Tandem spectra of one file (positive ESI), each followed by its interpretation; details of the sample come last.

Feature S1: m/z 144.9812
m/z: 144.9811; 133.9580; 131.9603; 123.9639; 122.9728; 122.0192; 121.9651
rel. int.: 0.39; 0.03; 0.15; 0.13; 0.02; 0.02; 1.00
Likely inorganic or metal-containing ion. Confidence 0.80. Eluted at 11.8 min.

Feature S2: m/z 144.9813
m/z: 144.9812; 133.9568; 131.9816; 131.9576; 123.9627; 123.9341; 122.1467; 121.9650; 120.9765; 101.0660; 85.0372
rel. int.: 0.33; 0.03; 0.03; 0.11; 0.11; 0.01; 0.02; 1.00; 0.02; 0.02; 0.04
Ion formula probably C2H7ClO3P+. A better scan would help confirm this. Some main peaks are unassigned, so the spectrum may be mixed. Eluted at 11.8 min.

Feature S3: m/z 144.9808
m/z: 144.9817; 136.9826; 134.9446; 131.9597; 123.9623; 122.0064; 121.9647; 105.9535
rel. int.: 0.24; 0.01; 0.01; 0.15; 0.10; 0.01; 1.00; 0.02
Likely inorganic or metal-containing ion. Confidence 0.80. Eluted at 12.0 min.

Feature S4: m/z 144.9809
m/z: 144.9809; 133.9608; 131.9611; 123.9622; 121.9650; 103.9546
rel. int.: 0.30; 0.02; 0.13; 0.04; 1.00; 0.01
Likely inorganic or metal-containing ion. Confidence 0.80. Eluted at 11.9 min.

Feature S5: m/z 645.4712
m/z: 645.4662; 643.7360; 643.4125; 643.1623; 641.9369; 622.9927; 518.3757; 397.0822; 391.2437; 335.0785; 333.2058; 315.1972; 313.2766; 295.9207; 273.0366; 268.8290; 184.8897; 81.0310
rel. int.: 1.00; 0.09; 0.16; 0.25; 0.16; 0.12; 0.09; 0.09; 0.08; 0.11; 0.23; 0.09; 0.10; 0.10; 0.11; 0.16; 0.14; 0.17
Ion formula probably C39H65O7+. Eluted at 12.0 min.

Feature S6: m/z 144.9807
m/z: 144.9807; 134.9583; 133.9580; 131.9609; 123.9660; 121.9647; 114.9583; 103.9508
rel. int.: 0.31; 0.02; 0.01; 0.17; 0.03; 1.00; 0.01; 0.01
Ion formula probably C2H7ClO3P+. A better scan would help confirm this. Some main peaks are unassigned, so the spectrum may be mixed. Eluted at 11.9 min.

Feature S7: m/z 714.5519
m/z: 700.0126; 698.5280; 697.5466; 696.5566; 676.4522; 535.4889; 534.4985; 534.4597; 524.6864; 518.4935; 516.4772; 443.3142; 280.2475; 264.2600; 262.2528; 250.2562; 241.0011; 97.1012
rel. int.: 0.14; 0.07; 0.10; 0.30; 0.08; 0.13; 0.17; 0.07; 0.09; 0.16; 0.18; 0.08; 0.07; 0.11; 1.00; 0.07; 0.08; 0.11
Likely the lipid HexCer 34:2;O3 (C40H75NO9, [M+H]+). Confidence 0.75. Eluted at 11.8 min.
Peaks: 535.4889 C38H63O+ loss of C2H13NO8; 518.4935 C34H64NO2+ loss of C6H12O7; 516.4772 C34H62NO2+ loss of C6H14O7; 262.2528 C18H32N+; 97.1012 C7H13+

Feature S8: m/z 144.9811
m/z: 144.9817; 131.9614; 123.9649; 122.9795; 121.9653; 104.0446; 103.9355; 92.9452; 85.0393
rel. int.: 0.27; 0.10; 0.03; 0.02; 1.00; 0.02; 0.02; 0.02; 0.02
Ion formula probably C2H7ClO3P+. A better scan would help confirm this. Some main peaks are unassigned, so the spectrum may be mixed. Eluted at 11.9 min.

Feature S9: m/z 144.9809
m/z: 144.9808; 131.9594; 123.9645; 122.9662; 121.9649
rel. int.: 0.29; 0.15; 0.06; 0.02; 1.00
Likely inorganic or metal-containing ion. Confidence 0.80. Eluted at 12.0 min.

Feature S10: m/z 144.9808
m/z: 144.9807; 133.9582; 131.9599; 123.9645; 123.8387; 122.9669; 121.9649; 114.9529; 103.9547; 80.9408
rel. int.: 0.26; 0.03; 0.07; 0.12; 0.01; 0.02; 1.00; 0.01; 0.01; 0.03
Likely inorganic or metal-containing ion. Confidence 0.80. Eluted at 11.8 min.

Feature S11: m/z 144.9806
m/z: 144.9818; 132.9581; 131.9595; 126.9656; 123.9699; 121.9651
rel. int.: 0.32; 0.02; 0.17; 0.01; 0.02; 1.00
Ion formula probably C2H7ClO3P+. A better scan would help confirm this. Some main peaks are unassigned, so the spectrum may be mixed. Eluted at 11.9 min.

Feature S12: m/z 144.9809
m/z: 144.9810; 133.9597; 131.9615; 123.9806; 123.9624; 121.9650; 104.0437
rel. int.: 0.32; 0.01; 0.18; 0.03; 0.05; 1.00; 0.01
Likely inorganic or metal-containing ion. Confidence 0.80. Eluted at 11.7 min.

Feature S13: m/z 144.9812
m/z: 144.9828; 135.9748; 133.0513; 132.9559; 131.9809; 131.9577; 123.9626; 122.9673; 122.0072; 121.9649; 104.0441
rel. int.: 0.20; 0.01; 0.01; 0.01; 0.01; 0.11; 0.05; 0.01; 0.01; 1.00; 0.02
Likely inorganic or metal-containing ion. Confidence 0.80. Eluted at 11.9 min.

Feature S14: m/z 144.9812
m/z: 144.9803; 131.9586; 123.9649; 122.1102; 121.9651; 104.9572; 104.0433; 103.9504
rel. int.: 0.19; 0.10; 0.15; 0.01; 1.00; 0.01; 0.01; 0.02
Likely inorganic or metal-containing ion. Confidence 0.80. Eluted at 11.8 min.

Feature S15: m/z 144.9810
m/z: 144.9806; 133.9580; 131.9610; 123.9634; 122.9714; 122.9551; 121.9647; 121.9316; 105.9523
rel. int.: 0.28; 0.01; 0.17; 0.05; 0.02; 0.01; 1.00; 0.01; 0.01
Likely inorganic or metal-containing ion. Confidence 0.80. Eluted at 12.0 min.

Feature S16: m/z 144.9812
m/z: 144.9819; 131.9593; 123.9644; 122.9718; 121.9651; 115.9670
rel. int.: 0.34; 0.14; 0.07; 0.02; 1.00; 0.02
Likely inorganic or metal-containing ion. Confidence 0.80. Eluted at 11.8 min.

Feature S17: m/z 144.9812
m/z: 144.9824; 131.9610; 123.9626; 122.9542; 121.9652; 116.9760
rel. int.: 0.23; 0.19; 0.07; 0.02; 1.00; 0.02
Likely inorganic or metal-containing ion. Confidence 0.80. Eluted at 12.0 min.

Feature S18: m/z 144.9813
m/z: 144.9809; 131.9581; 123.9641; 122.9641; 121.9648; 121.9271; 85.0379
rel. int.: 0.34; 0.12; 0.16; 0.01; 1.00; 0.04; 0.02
Likely inorganic or metal-containing ion. Confidence 0.80. Eluted at 11.8 min.

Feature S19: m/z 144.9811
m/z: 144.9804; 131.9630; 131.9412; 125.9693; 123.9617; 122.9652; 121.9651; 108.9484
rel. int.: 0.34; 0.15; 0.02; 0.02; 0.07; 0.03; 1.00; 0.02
Likely inorganic or metal-containing ion. Confidence 0.80. Eluted at 12.0 min.

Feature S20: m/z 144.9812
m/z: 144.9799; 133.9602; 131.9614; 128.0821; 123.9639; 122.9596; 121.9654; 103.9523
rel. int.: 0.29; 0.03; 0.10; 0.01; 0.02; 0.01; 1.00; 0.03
Likely inorganic or metal-containing ion. Confidence 0.80. Eluted at 11.7 min.

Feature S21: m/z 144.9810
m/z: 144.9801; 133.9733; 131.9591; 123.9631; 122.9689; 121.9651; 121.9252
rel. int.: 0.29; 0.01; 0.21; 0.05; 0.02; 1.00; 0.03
Likely inorganic or metal-containing ion. Confidence 0.80. Eluted at 12.0 min.

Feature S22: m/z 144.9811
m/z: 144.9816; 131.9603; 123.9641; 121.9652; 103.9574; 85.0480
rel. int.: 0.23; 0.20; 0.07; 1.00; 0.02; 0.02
Likely inorganic or metal-containing ion. Confidence 0.80. Eluted at 11.8 min.

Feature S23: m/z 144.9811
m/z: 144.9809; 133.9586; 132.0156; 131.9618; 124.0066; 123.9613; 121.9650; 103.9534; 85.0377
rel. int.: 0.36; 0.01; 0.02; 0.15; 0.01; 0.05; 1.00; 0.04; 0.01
Likely inorganic or metal-containing ion. Confidence 0.80. Eluted at 11.9 min.

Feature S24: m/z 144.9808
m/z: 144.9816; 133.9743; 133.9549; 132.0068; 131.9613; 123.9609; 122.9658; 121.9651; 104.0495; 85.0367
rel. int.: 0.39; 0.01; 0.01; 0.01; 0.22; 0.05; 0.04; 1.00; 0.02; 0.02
Likely inorganic or metal-containing ion. Confidence 0.80. Eluted at 11.7 min.

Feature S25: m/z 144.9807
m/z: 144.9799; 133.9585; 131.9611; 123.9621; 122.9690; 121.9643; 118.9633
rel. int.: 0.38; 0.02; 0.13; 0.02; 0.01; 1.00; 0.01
Ion formula probably C2H7ClO3P+. A better scan would help confirm this. Some main peaks are unassigned, so the spectrum may be mixed. Eluted at 11.9 min.

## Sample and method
Sample origin: Citrus sinensis
Instrument: maXis 4G
Study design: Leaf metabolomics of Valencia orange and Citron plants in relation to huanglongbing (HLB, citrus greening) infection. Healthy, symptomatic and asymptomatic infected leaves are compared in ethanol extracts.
Run details: strain: Valencia orange; material: leaf; extract: ethanol
Project: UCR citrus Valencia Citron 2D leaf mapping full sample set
